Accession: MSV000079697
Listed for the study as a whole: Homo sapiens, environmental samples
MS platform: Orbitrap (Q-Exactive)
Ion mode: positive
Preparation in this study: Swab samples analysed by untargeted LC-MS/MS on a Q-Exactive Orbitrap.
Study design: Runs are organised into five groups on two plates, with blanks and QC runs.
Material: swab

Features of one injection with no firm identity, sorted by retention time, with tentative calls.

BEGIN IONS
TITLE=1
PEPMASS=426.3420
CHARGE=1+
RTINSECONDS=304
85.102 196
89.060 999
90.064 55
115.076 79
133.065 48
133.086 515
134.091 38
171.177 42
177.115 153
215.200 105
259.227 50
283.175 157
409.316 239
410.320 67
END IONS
Mass differences fit NH3 to 409.316. [M+NH4]+ of C21H44O7; best candidate, uncertain: CCCCCCCCCOCCOCCOCCOCCOCCOCCO. Class: Organooxygen compounds.
Structure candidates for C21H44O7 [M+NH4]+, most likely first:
CCCCCCCCCOCCOCCOCCOCCOCCOCCO 0.65
not listed 0.35

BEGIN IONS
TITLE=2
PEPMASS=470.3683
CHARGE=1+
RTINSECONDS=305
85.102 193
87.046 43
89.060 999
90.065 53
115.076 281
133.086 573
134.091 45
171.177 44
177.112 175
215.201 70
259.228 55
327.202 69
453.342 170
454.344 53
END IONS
Mass differences fit NH3 to 453.342. [M+NH4]+ of C23H48O8; best candidate, uncertain: CCCCCCCCCOCCOCCOCCOCCOCCOCCOCCO. Class: Organooxygen compounds.
Structure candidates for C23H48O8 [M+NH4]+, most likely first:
CCCCCCCCCOCCOCCOCCOCCOCCOCCOCCO 0.61
not listed 0.39

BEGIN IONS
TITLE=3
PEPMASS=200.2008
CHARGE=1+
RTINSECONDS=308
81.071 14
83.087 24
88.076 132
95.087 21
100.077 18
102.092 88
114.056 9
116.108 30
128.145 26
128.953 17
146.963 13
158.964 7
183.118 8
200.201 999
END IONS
Ion C12H26NO+, likely [M+H]+ of C12H25NO; structure open. A better scan would help confirm this.
Structure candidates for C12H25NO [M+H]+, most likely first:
N,N-Dimethyldecanamide, CCCCCCCCCC(=O)N(C)C 0.27
Dodecanamide, CCCCCCCCCCCC(N)=O 0.09
not listed 0.64

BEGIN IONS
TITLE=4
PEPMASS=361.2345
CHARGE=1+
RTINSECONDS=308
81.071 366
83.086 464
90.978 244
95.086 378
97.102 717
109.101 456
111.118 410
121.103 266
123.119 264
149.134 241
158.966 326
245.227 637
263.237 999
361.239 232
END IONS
Composition C20H34NaO4+; not identified further. Another ion of the same compound would help confirm this.

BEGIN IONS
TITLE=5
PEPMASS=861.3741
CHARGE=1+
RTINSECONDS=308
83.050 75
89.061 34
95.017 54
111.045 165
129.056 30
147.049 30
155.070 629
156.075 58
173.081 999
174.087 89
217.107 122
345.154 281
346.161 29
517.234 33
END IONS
Ion C40H61O20+, likely [M+H]+ of C40H60O20; structure open. Another ion of the same compound would help confirm this.

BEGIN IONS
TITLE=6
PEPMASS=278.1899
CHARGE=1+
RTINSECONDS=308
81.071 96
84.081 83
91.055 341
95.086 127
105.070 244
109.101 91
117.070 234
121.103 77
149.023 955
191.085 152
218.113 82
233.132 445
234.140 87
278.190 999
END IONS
Mass differences fit C2H7N to 233.132. Composition C20H24N+; not identified further. Class: Dibenzocycloheptenes.

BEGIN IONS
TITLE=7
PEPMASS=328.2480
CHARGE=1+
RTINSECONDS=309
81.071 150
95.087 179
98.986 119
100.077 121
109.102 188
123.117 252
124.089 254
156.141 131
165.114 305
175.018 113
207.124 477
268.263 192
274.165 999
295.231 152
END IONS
Best ion formula, uncertain: C18H34NO4+. Another ion of the same compound would help confirm this. Much of the strong signal is not assigned to this ion.

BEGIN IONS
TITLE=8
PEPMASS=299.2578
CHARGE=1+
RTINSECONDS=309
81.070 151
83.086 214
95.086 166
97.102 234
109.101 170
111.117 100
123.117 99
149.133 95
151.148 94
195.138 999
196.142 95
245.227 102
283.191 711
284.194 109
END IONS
Mass differences fit 3 H2O to 245.227. Assigned ions: 97.102 C7H13+, 83.086 C6H11+. Ion C18H35O3+, likely [M+H]+ of C18H34O3; structure open. Much of the strong signal is not assigned to this ion.
